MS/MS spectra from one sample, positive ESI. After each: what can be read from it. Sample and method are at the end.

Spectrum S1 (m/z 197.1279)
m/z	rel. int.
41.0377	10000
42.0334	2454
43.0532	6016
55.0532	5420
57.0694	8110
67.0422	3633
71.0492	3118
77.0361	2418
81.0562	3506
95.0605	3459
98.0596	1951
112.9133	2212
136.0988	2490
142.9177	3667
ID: Tentative composition C10H17N2O2+. (p = 0.81). tR 3.7 min.
Fragment ions: m/z 41.0377 C3H5+ (C7H12N2O2 lost) | m/z 42.0334 C2H4N+ (C8H13NO2 lost) | m/z 43.0532 C3H7+ (C7H10N2O2 lost) | m/z 55.0532 C4H7+ (C6H10N2O2 lost) | m/z 57.0694 C4H9+ (C6H8N2O2 lost) | m/z 71.0492 C4H7O+ (C6H10N2O lost) | m/z 95.0605 C5H7N2+ (C5H10O2 lost) | m/z 98.0596 C5H8NO+ (C5H9NO lost) | m/z 136.0988 C8H12N2+•

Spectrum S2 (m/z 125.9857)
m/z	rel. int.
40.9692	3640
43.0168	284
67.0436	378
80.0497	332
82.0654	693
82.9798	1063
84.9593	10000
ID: Likely inorganic or metal-containing ion. (p = 0.65). tR 3.7 min.

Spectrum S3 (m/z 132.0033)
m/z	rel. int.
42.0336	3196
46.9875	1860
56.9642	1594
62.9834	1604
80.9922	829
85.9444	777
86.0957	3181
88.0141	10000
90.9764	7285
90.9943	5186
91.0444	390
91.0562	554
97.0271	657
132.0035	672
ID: Reads as salt cluster ion (C3H4NO2Na2+). This scan alone may not settle the call. (p = 0.95). tR 3.8 min.

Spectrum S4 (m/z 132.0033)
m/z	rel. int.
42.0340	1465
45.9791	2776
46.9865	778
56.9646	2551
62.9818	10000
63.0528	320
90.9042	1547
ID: Likely inorganic or metal-containing ion. (p = 0.80). tR 3.8 min.

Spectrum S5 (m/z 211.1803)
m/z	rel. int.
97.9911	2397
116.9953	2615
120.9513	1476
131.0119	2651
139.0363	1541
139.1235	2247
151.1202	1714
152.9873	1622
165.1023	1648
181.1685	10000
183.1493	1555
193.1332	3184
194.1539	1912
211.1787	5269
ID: Ion C12H23N2O+, likely [M+H]+ of C12H22N2O; structure open. tR 3.8 min.

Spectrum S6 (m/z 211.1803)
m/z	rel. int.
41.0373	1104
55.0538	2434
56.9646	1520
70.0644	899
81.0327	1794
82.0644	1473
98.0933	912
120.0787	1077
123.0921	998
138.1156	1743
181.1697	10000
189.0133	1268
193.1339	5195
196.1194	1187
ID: Ion C12H23N2O+, likely [M+H]+ of C12H22N2O; structure open. (p = 0.75). tR 3.8 min.
Fragment ions: m/z 55.0538 C4H7+ (C8H16N2O lost) | m/z 70.0644 C4H8N+ (C8H15NO lost) | m/z 81.0327 C5H5O+ (C7H18N2 lost) | m/z 82.0644 C5H8N+ (C7H15NO lost) | m/z 123.0921 C7H11N2+ (C5H12O lost) | m/z 181.1697 C11H21N2+ (CH2O lost)

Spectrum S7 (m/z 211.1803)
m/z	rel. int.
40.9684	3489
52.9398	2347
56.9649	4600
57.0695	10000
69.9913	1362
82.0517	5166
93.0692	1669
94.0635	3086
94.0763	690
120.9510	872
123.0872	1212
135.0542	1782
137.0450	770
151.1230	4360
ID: Ion C12H23N2O+, likely [M+H]+ of C12H22N2O; structure open. (p = 0.80). tR 3.8 min.
Fragment ions: m/z 57.0695 C4H9+ (C8H14N2O lost) | m/z 93.0692 C7H9+ (C5H14N2O lost) | m/z 151.1230 C9H15N2+ (C3H8O lost)

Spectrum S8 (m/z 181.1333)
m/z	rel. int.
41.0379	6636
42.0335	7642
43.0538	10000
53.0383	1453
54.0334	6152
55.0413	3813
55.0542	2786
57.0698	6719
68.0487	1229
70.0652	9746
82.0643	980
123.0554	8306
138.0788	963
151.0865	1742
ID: Ion C10H17N2O+, likely [M+H]+ of C10H16N2O; structure open. (p = 0.85). tR 3.8 min.
Fragment ions: m/z 41.0379 C3H5+ (C7H12N2O lost) | m/z 42.0335 C2H4N+ (C8H13NO lost) | m/z 43.0538 C3H7+ (C7H10N2O lost) | m/z 53.0383 C4H5+ (C6H12N2O lost) | m/z 54.0334 C3H4N+ (C7H13NO lost) | m/z 55.0542 C4H7+ (C6H10N2O lost) | m/z 57.0698 C4H9+ (C6H8N2O lost) | m/z 68.0487 C4H6N+ (C6H11NO lost) | m/z 70.0652 C4H8N+ (C6H9NO lost) | m/z 82.0643 C5H8N+ (C5H9NO lost) | m/z 123.0554 C6H7N2O+ (C4H10 lost) | m/z 151.0865 C8H11N2O+ (C2H6 lost)

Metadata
Source: Aspergillus section Flavi
Acquired on: Agilent Quadrupole Time-of-Flight LC/MS
Preparation in this study: Three-point inoculation on CYA, 7 days at 25 C in the dark; plugs extracted with isopropanol:ethyl acetate (1:3) with 1% formic acid, sonicated, dried, redissolved in methanol; Agilent QTOF LC-MS/MS, positive ESI.
Extract: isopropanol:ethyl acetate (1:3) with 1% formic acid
Material: agar culture plugs
Medium: Czapek yeast agar (CYA)
Time: 7 days
Data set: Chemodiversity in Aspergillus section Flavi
